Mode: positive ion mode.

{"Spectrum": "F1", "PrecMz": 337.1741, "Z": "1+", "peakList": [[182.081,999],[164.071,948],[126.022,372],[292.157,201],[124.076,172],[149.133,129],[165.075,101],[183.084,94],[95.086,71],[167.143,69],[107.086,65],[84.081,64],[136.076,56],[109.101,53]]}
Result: Best ion formula, uncertain: C17H25N2O5+. This scan alone may not settle the call. Retention 2.8 min.
Peaks: 182.081 C9H12NO3+ | 167.143 C11H19O+ | 164.071 C9H10NO2+ | 149.133 C11H17+ | 136.076 C8H10NO+ | 124.076 C7H10NO+ | 109.101 C8H13+ | 107.086 C8H11+ | 95.086 C7H11+ | 84.081 C5H10N+

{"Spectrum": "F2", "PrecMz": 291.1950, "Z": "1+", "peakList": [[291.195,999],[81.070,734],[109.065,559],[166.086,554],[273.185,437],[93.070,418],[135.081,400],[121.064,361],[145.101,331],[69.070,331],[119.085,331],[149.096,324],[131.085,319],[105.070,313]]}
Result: Neutral losses: H2O to 273.185. Fragments with one fitting formula: 145.101 C11H13+, 131.085 C10H11+, 119.085 C9H11+, 105.070 C8H9+, 93.070 C7H9+, 81.070 C6H9+, 69.070 C5H9+. No formula scored well. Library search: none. Retention 3.0 min.

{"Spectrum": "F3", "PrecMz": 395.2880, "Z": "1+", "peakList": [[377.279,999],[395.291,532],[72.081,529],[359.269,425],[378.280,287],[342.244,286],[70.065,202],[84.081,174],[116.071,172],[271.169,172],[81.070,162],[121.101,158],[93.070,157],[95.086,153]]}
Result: Ion C22H39N2O4+, likely [M+H]+ of C22H38N2O4; structure open. Retention 2.9 min.
Peaks: 395.291 precursor | 377.279 C22H37N2O3+ | 359.269 C22H35N2O2+ | 342.244 C22H32NO2+ | 121.101 C9H13+ | 116.071 C5H10NO2+ | 95.086 C7H11+ | 93.070 C7H9+ | 84.081 C5H10N+ | 81.070 C6H9+ | 72.081 C4H10N+ | 70.065 C4H8N+

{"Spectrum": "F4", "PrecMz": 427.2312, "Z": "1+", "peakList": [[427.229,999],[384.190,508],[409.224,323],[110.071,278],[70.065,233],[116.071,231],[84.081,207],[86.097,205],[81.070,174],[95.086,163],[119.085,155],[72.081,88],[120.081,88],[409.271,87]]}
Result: Fragments with one fitting formula: 120.081 C8H10N+, 119.085 C9H11+, 116.071 C5H10NO2+, 95.086 C7H11+, 86.097 C5H12N+, 84.081 C5H10N+, 81.070 C6H9+, 72.081 C4H10N+, 70.065 C4H8N+. Tentative formulas, best first: C23H31N4O4+ (score 0.10, explains 93%). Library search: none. Retention 3.0 min.

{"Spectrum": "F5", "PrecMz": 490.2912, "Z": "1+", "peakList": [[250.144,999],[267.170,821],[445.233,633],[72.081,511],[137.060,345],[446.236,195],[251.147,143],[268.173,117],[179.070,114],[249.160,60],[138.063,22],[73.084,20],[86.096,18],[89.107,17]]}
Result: Best ion formula, uncertain: C26H40N3O6+. Retention 2.8 min.
Peaks: 445.233 C24H33N2O6+ | 267.170 C14H23N2O3+ | 250.144 C14H20NO3+ | 249.160 C14H21N2O2+ | 179.070 C10H11O3+ | 137.060 C8H9O2+ | 72.081 C4H10N+

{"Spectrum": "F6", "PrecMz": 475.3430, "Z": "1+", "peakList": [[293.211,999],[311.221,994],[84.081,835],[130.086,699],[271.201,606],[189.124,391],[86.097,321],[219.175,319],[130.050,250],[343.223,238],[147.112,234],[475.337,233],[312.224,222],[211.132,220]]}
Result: Fragments with one fitting formula: 147.112 C6H15N2O2+, 130.050 C5H8NO3+, 86.097 C5H12N+, 84.081 C5H10N+. No formula scored well. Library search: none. Retention 3.0 min.

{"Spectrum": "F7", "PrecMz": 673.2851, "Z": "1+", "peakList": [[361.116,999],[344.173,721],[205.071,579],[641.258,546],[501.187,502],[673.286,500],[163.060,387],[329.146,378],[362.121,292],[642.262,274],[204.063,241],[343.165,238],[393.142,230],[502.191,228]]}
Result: Best ion formula, uncertain: C34H42N4NaO9+. This scan alone may not settle the call. Retention 2.9 min.
Peaks: 673.286 precursor | 642.262 C33H39N4NaO8+• | 641.258 C33H38N4NaO8+ | 344.173 C20H23N3NaO+ | 204.063 C9H11NNaO3+

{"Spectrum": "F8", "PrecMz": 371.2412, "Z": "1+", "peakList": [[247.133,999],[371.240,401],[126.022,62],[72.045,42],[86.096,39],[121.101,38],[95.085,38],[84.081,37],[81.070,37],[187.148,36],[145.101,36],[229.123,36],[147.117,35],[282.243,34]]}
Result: Best ion formula, uncertain: C20H35O6+. Another ion of the same compound would help confirm this. Some main peaks are unassigned, so the spectrum may be mixed. Retention 3.0 min.

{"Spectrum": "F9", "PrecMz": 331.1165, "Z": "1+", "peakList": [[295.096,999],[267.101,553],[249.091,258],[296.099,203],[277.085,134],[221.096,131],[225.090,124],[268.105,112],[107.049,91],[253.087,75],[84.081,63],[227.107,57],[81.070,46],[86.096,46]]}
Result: Ion C18H19O6+, likely [M+H]+ of C18H18O6; structure open. Retention 2.9 min.
Peaks: 295.096 C18H15O4+ | 277.085 C18H13O3+ | 267.101 C17H15O3+ | 253.087 C16H13O3+ | 249.091 C17H13O2+ | 227.107 C15H15O2+ | 225.090 C15H13O2+ | 221.096 C16H13O+ | 107.049 C7H7O+ | 81.070 C6H9+
Ranked candidates for C18H18O6 [M+H]+: 26% O=C(O)CCc1ccc(O)c(-c2cc(CCC(=O)O)ccc2O)c1 | 8% O=C(O)CCc1ccc(Oc2cc(CCC(=O)O)ccc2O)cc1 | 66% something else

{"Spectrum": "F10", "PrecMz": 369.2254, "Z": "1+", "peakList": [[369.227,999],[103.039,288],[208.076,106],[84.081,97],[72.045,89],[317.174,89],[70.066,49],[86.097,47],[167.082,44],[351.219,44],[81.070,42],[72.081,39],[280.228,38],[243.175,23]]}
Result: Fragments with one fitting formula: 103.039 C4H7O3+, 86.097 C5H12N+, 84.081 C5H10N+, 81.070 C6H9+, 72.081 C4H10N+, 72.045 C3H6NO+, 70.066 C4H8N+. No formula scored well. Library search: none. Retention 2.8 min.

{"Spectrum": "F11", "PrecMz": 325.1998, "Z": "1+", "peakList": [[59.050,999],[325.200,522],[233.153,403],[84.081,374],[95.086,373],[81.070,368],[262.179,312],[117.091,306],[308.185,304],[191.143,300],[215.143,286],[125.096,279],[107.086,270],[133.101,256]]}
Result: Fragments with one fitting formula: 133.101 C10H13+, 107.086 C8H11+, 95.086 C7H11+, 84.081 C5H10N+, 81.070 C6H9+, 59.050 C3H7O+. No formula scored well. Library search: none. Retention 2.9 min.

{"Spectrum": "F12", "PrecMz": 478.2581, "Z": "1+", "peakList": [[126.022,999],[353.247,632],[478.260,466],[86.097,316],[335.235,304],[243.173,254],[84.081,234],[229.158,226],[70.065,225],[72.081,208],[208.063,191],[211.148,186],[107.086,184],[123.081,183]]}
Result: [M+H-2H2O]+ of C26H43NO7S; probably CC(CCC(=O)NCCS(=O)(=O)O)C1CCC2C3C(O)CC4CC(=O)CCC4(C)C3CC(O)C12C or a near isomer. Class: Steroids and steroid derivatives. Retention 2.9 min.
Peaks: 478.260 precursor | 353.247 C24H33O2+ | 335.235 C24H31O+ | 243.173 C17H23O+ | 229.158 C16H21O+ | 211.148 C16H19+ | 208.063 C7H14NO4S+ | 126.022 C2H8NO3S+ | 123.081 C8H11O+ | 107.086 C8H11+ | 86.097 C5H12N+ | 84.081 C5H10N+ | 72.081 C4H10N+ | 70.065 C4H8N+

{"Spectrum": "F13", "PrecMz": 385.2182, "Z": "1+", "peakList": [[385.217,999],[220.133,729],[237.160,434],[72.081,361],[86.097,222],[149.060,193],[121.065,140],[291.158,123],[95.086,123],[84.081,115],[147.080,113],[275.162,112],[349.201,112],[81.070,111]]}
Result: Fragments with one fitting formula: 95.086 C7H11+, 86.097 C5H12N+, 84.081 C5H10N+, 81.070 C6H9+, 72.081 C4H10N+. No formula scored well. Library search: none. Retention 3.0 min.

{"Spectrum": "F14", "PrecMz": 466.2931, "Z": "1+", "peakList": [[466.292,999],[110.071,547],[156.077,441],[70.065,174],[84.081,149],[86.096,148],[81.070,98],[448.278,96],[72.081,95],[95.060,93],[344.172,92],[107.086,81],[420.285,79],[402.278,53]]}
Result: Best ion formula, uncertain: C24H40N3O6+. Retention 3.0 min.
Peaks: 466.292 precursor | 448.278 C24H38N3O5+ | 420.285 C23H38N3O4+ | 402.278 C23H36N3O3+ | 156.077 C6H10N3O2+ | 110.071 C5H8N3+ | 107.086 C8H11+ | 95.060 C5H7N2+ | 86.096 C5H12N+ | 84.081 C5H10N+ | 81.070 C6H9+ | 72.081 C4H10N+ | 70.065 C4H8N+

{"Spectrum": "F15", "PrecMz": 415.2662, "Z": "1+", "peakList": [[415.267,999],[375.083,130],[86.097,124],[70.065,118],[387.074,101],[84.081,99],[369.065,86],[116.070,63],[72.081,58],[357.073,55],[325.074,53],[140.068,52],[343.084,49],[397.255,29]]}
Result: Neutral losses: H2O to 397.255. Fragments with one fitting formula: 116.070 C5H10NO2+, 86.097 C5H12N+, 84.081 C5H10N+, 72.081 C4H10N+, 70.065 C4H8N+. No formula scored well. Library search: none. Retention 2.9 min.

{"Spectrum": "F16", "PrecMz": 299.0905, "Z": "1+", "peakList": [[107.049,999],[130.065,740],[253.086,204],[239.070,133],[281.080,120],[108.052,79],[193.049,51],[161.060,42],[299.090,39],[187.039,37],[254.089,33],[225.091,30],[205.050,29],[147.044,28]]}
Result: Ion C17H15O5+, likely [M+H]+ of C17H14O5; structure open. Retention 3.0 min.
Peaks: 299.090 precursor | 281.080 C17H13O4+ | 253.086 C16H13O3+ | 239.070 C15H11O3+ | 193.049 C10H9O4+ | 161.060 C10H9O2+ | 107.049 C7H7O+
Ranked candidates for C17H14O5 [M+H]+: 50% O=C1C=C(c2ccc(O)cc2O)C(Cc2ccc(O)cc2)O1 | 4% Eutypoid D, O=C1OCC(Cc2ccc(O)cc2)=C1c1cc(O)cc(O)c1 | 4% O=C(O)C=C1c2ccc(O)cc2OC1Cc1ccc(O)cc1 | 42% something else

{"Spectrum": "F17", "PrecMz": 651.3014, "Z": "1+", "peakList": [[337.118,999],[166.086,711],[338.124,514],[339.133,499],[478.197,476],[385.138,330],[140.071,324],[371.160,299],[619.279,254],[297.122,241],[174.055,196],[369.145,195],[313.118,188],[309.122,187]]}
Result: Ion C34H43N4O9+, likely [M+H]+ of C34H42N4O9; structure open. Retention 2.9 min.
Peaks: 619.279 C33H39N4O8+ | 478.197 C26H28N3O6+ | 385.138 C20H21N2O6+ | 371.160 C20H23N2O5+ | 369.145 C20H21N2O5+ | 339.133 C19H19N2O4+ | 338.124 C16H20NO7+ | 337.118 C19H17N2O4+ | 313.118 C17H17N2O4+ | 309.122 C18H17N2O3+ | 297.122 C17H17N2O3+ | 174.055 C10H8NO2+ | 166.086 C9H12NO2+ | 140.071 C7H10NO2+

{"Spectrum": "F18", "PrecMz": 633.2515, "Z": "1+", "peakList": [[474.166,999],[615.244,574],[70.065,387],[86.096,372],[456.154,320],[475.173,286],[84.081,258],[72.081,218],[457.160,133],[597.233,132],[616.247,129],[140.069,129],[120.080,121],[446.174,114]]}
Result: Ion C33H37N4O9+, likely [M+H]+ of C33H36N4O9; structure open. Retention 2.9 min.
Peaks: 615.244 C33H35N4O8+ | 597.233 C33H33N4O7+ | 474.166 C26H24N3O6+ | 456.154 C26H22N3O5+ | 140.069 C5H8N4O+• | 120.080 C8H10N+ | 86.096 C5H12N+ | 84.081 C5H10N+ | 72.081 C4H10N+ | 70.065 C4H8N+

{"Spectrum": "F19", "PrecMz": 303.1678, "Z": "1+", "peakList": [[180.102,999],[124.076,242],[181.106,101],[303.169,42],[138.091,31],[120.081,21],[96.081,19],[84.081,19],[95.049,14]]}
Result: Best ion formula, uncertain: C17H23N2O3+. Possibly formed in the source. Retention 3.0 min.
Peaks: 303.169 precursor | 180.102 C10H14NO2+ | 124.076 C7H10NO+

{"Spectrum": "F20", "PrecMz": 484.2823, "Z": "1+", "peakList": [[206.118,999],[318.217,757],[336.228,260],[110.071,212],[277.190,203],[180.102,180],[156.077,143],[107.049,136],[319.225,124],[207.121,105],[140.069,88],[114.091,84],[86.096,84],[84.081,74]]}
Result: [M+H]+ of C27H37N3O5; best candidate, uncertain: CC(=O)NCCCCN(CCCNC(=O)CCc1ccc(O)cc1)C(=O)CCc1ccc(O)cc1. This scan alone may not settle the call. Retention 2.8 min.
Peaks: 336.228 C18H30N3O3+ | 318.217 C18H28N3O2+ | 277.190 C16H25N2O2+ | 206.118 C12H16NO2+ | 180.102 C10H14NO2+ | 156.077 C6H10N3O2+ | 114.091 C6H12NO+ | 110.071 C5H8N3+ | 107.049 C7H7O+ | 86.096 C5H12N+ | 84.081 C5H10N+
Ranked candidates for C27H37N3O5 [M+H]+: 57% CC(=O)NCCCCN(CCCNC(=O)CCc1ccc(O)cc1)C(=O)CCc1ccc(O)cc1 | 43% something else

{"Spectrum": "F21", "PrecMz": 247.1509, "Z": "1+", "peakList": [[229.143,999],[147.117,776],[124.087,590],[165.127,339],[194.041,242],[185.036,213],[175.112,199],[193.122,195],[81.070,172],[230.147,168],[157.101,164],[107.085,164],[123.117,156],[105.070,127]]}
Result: Ion C12H23O5+, likely [M+H]+ of C12H22O5; structure open. Retention 2.8 min.
Peaks: 229.143 C12H21O4+ | 193.122 C12H17O2+ | 175.112 C12H15O+ | 165.127 C11H17O+ | 157.101 C12H13+ | 147.117 C11H15+ | 123.117 C9H15+ | 107.085 C8H11+ | 105.070 C8H9+ | 81.070 C6H9+

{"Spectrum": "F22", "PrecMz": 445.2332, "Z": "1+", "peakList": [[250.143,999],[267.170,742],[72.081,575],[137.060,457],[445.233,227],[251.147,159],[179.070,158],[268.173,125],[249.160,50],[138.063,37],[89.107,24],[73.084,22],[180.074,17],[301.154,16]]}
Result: [M+H]+ of C24H32N2O6; best candidate, uncertain: JBIR-94, COc1cc(CCC(=O)NCCCCNC(=O)CCc2ccc(O)c(OC)c2)ccc1O. Class: Phenols. Retention 2.8 min.
Peaks: 445.233 precursor | 267.170 C14H23N2O3+ | 250.143 C14H20NO3+ | 249.160 C14H21N2O2+ | 179.070 C10H11O3+ | 137.060 C8H9O2+ | 72.081 C4H10N+
Ranked candidates for C24H32N2O6 [M+H]+: 70% JBIR-94, COc1cc(CCC(=O)NCCCCNC(=O)CCc2ccc(O)c(OC)c2)ccc1O | 30% something else

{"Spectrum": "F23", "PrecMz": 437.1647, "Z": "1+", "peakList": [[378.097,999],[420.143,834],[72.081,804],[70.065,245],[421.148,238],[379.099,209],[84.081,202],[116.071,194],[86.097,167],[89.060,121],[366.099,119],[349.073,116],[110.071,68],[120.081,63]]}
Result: Fragments with one fitting formula: 120.081 C8H10N+, 116.071 C5H10NO2+, 89.060 C4H9O2+, 86.097 C5H12N+, 84.081 C5H10N+, 72.081 C4H10N+, 70.065 C4H8N+. No formula scored well. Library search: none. Retention 2.9 min.

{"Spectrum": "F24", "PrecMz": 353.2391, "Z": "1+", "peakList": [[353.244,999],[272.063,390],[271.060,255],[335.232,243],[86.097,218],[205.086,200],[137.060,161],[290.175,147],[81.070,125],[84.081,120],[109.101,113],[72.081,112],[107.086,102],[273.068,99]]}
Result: Fragments with one fitting formula: 109.101 C8H13+, 107.086 C8H11+, 86.097 C5H12N+, 84.081 C5H10N+, 81.070 C6H9+, 72.081 C4H10N+. No formula scored well. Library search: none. Retention 3.0 min.

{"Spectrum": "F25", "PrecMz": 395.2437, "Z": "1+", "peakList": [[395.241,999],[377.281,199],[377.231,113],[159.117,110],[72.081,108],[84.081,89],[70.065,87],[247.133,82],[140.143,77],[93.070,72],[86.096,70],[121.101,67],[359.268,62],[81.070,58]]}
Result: Neutral losses: HCl to 359.268. Fragments with one fitting formula: 159.117 C12H15+, 140.143 C9H18N+, 121.101 C9H13+, 93.070 C7H9+, 86.096 C5H12N+, 84.081 C5H10N+, 81.070 C6H9+, 72.081 C4H10N+, 70.065 C4H8N+. No formula scored well. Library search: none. Retention 3.0 min.

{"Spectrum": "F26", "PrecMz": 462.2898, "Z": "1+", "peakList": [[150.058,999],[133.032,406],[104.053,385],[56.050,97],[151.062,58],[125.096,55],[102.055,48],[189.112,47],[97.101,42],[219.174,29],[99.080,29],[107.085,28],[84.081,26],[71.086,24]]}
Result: Best ion formula, uncertain: C23H44NO6S+. Retention 3.0 min.
Peaks: 189.112 C9H17O4+ | 150.058 C5H12NO2S+ | 133.032 C5H9O2S+ | 125.096 C8H13O+ | 104.053 C4H10NS+ | 102.055 C4H8NO2+ | 97.101 C7H13+ | 56.050 C3H6N+

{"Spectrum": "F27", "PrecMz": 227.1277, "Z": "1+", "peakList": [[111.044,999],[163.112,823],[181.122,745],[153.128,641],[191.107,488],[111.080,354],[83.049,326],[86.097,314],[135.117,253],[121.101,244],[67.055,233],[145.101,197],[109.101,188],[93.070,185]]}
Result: Neutral losses: 2 H2O to 191.107, CH2O2 to 181.122, CH2O2 + H2O to 163.112, C2H2O3 to 153.128. Fragments with one fitting formula: 135.117 C10H15+, 121.101 C9H13+, 109.101 C8H13+, 93.070 C7H9+, 86.097 C5H12N+, 67.055 C5H7+. No formula scored well. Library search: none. Retention 3.0 min.

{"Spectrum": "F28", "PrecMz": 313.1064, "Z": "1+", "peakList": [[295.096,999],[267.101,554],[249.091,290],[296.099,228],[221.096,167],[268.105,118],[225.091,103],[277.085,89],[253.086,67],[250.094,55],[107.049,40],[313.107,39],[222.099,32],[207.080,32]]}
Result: Ion C18H17O5+, likely [M+H]+ of C18H16O5; structure open. Retention 2.9 min.
Peaks: 313.107 precursor | 295.096 C18H15O4+ | 277.085 C18H13O3+ | 267.101 C17H15O3+ | 253.086 C16H13O3+ | 249.091 C17H13O2+ | 225.091 C15H13O2+ | 221.096 C16H13O+

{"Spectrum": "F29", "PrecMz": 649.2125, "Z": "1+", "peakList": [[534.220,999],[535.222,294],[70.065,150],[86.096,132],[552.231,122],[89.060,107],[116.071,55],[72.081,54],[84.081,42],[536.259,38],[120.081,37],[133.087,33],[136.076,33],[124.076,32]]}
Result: Fragments with one fitting formula: 116.071 C5H10NO2+, 89.060 C4H9O2+, 86.096 C5H12N+, 72.081 C4H10N+, 70.065 C4H8N+. No formula scored well. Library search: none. Retention 3.0 min.

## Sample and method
Species: Mus musculus
Acquired on: Q Exactive
Study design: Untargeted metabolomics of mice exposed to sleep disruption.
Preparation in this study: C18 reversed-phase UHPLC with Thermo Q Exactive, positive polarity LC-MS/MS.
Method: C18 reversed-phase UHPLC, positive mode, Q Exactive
Treatment: sleep disruption (group not specified)
Strain: C57BL/6N
Project: ONR MouseStudy
MassIVE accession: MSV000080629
